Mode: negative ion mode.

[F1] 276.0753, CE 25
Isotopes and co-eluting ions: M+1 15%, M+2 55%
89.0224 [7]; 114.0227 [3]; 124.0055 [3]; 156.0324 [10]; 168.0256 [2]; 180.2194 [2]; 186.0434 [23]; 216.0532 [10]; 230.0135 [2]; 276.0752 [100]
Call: Mass differences fit C2H4O2 to 216.0532, C6H10O5 to 114.0227. It comes off at 1.5 min.

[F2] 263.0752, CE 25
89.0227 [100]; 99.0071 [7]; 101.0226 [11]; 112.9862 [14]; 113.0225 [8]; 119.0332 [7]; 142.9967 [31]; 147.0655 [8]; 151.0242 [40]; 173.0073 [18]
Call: No annotation. The spectrum may be mixed. It comes off at 1.0 min.

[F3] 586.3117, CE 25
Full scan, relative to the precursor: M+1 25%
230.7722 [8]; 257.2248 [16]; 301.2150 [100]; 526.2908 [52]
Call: Tentatively the lipid LPC 20:5 (C28H48NO7P, [M+HCOO]-). Confidence 0.51. It comes off at 1.4 min.
Peak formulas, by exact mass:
  526.2908: C27H45NO7P- (loss of C2H4O2)
  301.2150: C20H29O2-
  257.2248: C19H29-

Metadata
Organism: Mus musculus
Mass spectrometer: Thermo Q Exactive Plus Orbitrap
Study design: Hepatic lipidomics in mice tests how overexpressed LBP (LBP knock-in) changes liver lipid composition on normal or 16-week high-fat diet. A second set compares wild-type mice after 24 h fasting with and without 3 h N-acetylcysteine treatment.
Sample metadata: material: liver; method: negative mode, reversed phase C18; genotype: wild type; time: 16 weeks; treatment: normal diet
Data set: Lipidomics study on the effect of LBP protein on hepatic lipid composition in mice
